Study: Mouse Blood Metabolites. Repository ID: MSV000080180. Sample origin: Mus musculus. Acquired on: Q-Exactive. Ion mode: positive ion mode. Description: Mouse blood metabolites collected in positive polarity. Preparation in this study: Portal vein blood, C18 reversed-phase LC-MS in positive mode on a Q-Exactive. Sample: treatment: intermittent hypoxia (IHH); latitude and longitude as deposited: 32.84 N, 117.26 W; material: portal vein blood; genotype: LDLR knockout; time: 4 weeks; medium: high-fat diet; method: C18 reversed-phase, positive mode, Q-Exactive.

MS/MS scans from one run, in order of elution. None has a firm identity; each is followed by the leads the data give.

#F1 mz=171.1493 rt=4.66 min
{"data": {"171.149": [1000, "precursor"], "89.071": [852, "C3H9N2O+ (C6H10 lost)"], "72.045": [564, "C3H6NO+ (C6H13N lost)"], "148.971": 174, "83.086": [136, "C6H11+ (C3H8N2O lost)"], "149.942": 95, "57.071": [54, "C4H9+"], "121.960": 51, "55.055": [44, "C4H7+"], "150.016": 42}}
Call: Tentatively 3-Cyclohexyl-1,1-dimethylurea, CN(C)C(=O)NC1CCCCC1 (C9H18N2O, [M+H]+).
Possible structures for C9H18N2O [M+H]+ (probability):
  3-Cyclohexyl-1,1-dimethylurea, CN(C)C(=O)NC1CCCCC1 0.60
  none of these 0.40

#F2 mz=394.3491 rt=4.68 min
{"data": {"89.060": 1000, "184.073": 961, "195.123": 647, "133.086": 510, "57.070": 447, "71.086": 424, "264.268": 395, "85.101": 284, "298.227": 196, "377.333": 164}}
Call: Low-mass fragments fit 89.060 C4H9O2+, 85.101 C6H13+, 71.086 C5H11+, 57.070 C4H9+. Often a marker: 89.060 (polyethylene glycol unit); isomers are possible.

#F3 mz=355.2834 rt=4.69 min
{"data": {"95.085": [1000, "C7H11+"], "81.070": [893, "C6H9+"], "109.101": [637, "C8H13+"], "263.236": [619, "C18H31O+ (C3H8O3 lost)"], "245.226": [586, "C18H29+"], "67.055": [475, "C5H7+"], "337.273": [456, "C21H37O3+ (H2O lost)"], "123.117": [388, "C9H15+"], "83.086": [384, "C6H11+"], "121.101": [369, "C9H13+"]}}
Call: C21H39O4+; most likely C21H38O4 as [M+H]+. No structure assigned.
